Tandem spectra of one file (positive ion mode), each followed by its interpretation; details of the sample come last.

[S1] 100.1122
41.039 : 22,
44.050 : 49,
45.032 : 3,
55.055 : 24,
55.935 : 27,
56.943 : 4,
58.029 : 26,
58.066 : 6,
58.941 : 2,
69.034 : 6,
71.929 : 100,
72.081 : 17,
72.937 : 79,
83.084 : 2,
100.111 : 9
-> Ion C6H14N+, likely [M+H]+ of C6H13N; structure open. Much of the strong signal is not assigned to this ion.

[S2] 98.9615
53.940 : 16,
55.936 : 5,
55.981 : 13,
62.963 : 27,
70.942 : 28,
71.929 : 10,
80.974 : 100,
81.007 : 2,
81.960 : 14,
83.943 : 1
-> Reads as inorganic or metal-containing ion.

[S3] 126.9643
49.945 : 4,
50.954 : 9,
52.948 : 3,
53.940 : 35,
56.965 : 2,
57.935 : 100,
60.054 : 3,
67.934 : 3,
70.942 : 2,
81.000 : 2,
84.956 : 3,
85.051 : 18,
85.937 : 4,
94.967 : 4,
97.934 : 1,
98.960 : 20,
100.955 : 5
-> Reads as inorganic or metal-containing ion.

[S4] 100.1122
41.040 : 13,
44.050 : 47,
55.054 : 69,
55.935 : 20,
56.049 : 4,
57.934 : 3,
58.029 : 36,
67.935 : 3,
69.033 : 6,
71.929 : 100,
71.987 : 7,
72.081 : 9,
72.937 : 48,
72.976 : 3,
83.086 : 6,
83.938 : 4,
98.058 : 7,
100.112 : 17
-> Ion C6H14N+, likely [M+H]+ of C6H13N; structure open. Much of the strong signal is not assigned to this ion.

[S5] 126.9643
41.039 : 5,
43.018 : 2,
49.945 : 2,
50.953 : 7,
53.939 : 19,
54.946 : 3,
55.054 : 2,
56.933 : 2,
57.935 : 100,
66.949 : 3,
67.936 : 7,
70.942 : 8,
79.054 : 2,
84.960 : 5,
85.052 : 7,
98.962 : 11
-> Reads as inorganic or metal-containing ion.

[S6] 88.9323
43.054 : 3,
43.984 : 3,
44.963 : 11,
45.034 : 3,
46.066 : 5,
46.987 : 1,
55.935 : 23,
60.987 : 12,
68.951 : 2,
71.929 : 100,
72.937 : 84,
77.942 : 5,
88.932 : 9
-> Reads as inorganic or metal-containing ion.

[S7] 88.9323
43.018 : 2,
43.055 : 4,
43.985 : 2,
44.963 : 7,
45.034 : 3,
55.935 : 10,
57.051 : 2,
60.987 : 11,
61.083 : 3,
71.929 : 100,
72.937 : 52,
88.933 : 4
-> Reads as inorganic or metal-containing ion.

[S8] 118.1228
42.034 : 2,
44.050 : 47 "C2H6N+ (C4H10O lost)",
45.034 : 25 "C2H5O+ (C4H11N lost)",
46.065 : 3,
51.939 : 2,
55.055 : 2,
58.066 : 84 "C3H8N+ (C3H8O lost)",
59.073 : 100,
67.935 : 2,
68.936 : 2,
71.929 : 4,
72.081 : 45 "C4H10N+ (C2H6O lost)",
72.936 : 12,
74.096 : 15 "C4H12N+ (C2H4O lost)",
76.932 : 1,
100.112 : 23 "C6H14N+ (H2O lost)",
103.062 : 1,
118.122 : 17 "precursor"
-> [M+H]+ of C6H15NO, probably N,N-Diethylethanolamine, CCN(CC)CCO. Likely class: Organonitrogen compounds.
Structure candidates for C6H15NO [M+H]+, most likely first: N,N-Diethylethanolamine, CCN(CC)CCO 80%; other 20%

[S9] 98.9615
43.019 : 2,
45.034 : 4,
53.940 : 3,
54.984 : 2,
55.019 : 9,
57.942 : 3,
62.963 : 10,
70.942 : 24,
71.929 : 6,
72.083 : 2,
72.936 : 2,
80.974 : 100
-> Reads as inorganic or metal-containing ion.

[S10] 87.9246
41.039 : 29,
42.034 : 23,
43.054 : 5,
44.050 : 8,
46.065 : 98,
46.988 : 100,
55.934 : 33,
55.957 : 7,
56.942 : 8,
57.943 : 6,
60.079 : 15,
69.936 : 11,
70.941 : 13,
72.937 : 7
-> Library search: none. Formula: undetermined.

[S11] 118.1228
44.050 : 41 "C2H6N+ (C4H10O lost)",
45.034 : 15 "C2H5O+ (C4H11N lost)",
46.065 : 5 "C2H8N+ (C4H8O lost)",
56.942 : 2,
58.065 : 69 "C3H8N+ (C3H8O lost)",
59.073 : 100,
59.929 : 1,
60.986 : 1,
62.983 : 2,
70.066 : 1,
72.081 : 26 "C4H10N+ (C2H6O lost)",
72.937 : 10,
74.096 : 8 "C4H12N+ (C2H4O lost)",
88.014 : 2,
91.034 : 1,
100.111 : 29 "C6H14N+ (H2O lost)",
102.057 : 1,
118.123 : 15 "precursor"
-> [M+H]+ of C6H15NO, probably N,N-Diethylethanolamine, CCN(CC)CCO. Likely class: Organonitrogen compounds.
Structure candidates for C6H15NO [M+H]+, most likely first: N,N-Diethylethanolamine, CCN(CC)CCO 80%; other 20%

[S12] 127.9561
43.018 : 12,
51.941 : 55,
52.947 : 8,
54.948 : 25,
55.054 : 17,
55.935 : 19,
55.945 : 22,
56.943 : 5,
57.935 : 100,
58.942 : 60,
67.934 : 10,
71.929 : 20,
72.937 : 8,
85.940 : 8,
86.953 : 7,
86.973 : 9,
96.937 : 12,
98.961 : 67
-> Reads as inorganic or metal-containing ion.

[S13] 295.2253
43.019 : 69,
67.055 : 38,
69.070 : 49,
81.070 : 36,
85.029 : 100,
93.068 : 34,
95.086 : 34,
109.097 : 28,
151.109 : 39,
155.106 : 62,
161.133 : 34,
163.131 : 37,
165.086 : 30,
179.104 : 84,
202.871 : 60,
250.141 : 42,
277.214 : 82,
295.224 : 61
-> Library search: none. Formula: undetermined. Neutral losses: H2O to 277.214. Small ions: 161.133 C12H17+, 95.086 C7H11+, 81.070 C6H9+, 69.070 C5H9+.

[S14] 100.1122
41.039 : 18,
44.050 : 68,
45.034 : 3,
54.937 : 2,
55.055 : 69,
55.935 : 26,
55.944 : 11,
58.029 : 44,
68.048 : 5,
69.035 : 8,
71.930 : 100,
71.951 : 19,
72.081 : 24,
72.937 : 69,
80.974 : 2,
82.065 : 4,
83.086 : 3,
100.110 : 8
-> Ion C6H14N+, likely [M+H]+ of C6H13N; structure open. Much of the strong signal is not assigned to this ion.

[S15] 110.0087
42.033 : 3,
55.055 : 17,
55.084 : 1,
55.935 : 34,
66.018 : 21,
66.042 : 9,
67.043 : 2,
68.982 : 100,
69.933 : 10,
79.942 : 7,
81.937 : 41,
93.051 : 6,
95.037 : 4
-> Reads as inorganic or metal-containing ion.

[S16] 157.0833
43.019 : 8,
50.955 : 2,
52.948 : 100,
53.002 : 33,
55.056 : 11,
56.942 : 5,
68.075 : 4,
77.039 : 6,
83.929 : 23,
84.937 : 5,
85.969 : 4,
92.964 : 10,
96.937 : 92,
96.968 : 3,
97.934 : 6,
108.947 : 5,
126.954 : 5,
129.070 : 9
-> Reads as inorganic or metal-containing ion.

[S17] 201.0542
55.018 : 7 "C3H3O+",
55.055 : 7,
84.083 : 4,
84.937 : 5,
100.932 : 13,
103.055 : 7 "C8H7+ (C4H2O3 lost)",
108.044 : 6,
115.054 : 100 "C9H7+ (C3H2O3 lost)",
116.054 : 4,
127.050 : 4,
141.864 : 3,
143.049 : 58 "C10H7O+ (C2H2O2 lost)",
151.866 : 3,
168.866 : 16,
171.043 : 29 "C11H7O2+ (CH2O lost)",
173.060 : 10 "C11H9O2+ (CO lost)",
184.077 : 7,
201.052 : 44 "precursor"
-> Best ion formula, uncertain: C12H9O3+. The call may need more than this one scan.
Structure candidates for C12H10O4 [M+H-H2O]+, most likely first: Piperic Acid, O=C(O)C=CC=Cc1ccc2c(c1)OCO2 30%; other 70%

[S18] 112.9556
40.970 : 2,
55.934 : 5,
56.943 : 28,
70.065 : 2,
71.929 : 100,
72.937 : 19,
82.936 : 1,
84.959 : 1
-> Reads as inorganic or metal-containing ion.

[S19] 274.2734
42.034 : 4 "C2H4N+",
57.069 : 6 "C4H9+",
70.064 : 2,
72.081 : 4 "C4H10N+",
88.075 : 29 "C4H10NO+",
106.087 : 8 "C4H12NO2+",
119.876 : 2,
131.052 : 2,
155.007 : 2,
158.895 : 2,
160.965 : 2,
164.872 : 2,
212.965 : 2,
215.141 : 3,
228.831 : 4,
256.263 : 14 "C16H34NO+ (H2O lost)",
256.896 : 3,
274.272 : 100 "precursor"
-> Tentatively Lauryldiethanolamine, CCCCCCCCCCCCN(CCO)CCO or a related isomer (C16H35NO2, [M+H]+).
Structure candidates, most likely first: Lauryldiethanolamine, CCCCCCCCCCCCN(CCO)CCO as [M+H]+ 58%; Palmitic acid, CCCCCCCCCCCCCCCC(=O)O as [M+NH4]+ 36%; other 6%

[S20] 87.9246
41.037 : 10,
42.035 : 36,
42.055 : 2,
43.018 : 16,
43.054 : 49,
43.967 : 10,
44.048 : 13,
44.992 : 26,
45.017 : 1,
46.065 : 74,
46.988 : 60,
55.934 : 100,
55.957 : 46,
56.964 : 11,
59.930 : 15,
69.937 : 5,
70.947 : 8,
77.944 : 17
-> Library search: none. Formula: undetermined. Neutral losses: CO to 59.930.

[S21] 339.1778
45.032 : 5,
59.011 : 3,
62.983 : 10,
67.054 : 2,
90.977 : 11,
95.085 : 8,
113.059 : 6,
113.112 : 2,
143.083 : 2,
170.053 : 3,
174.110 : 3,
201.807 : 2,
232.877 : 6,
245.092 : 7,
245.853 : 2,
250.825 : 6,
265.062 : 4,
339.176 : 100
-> Best ion formula, uncertain: C16H28NaO6+. The call may need more than this one scan.

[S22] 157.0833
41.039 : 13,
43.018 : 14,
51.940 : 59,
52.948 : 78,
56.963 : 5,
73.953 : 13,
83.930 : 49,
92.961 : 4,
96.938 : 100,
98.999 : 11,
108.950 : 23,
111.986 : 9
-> Reads as inorganic or metal-containing ion.

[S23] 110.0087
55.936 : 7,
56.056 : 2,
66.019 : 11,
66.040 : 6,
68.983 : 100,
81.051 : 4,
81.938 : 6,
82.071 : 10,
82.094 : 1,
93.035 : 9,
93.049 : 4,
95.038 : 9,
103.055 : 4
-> Reads as inorganic or metal-containing ion.

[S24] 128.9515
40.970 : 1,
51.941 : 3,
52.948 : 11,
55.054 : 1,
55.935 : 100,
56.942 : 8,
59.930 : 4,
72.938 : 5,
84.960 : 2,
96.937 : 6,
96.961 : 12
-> Reads as inorganic or metal-containing ion.

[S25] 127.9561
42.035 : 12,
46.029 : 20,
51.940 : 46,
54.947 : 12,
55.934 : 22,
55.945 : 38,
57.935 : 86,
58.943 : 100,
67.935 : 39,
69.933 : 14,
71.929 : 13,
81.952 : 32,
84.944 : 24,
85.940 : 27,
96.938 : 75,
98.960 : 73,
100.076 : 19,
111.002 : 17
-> Reads as inorganic or metal-containing ion.

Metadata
Organism or sample type: Homo sapiens
Acquired on: 6545 Q-TOF LC/MS
Title: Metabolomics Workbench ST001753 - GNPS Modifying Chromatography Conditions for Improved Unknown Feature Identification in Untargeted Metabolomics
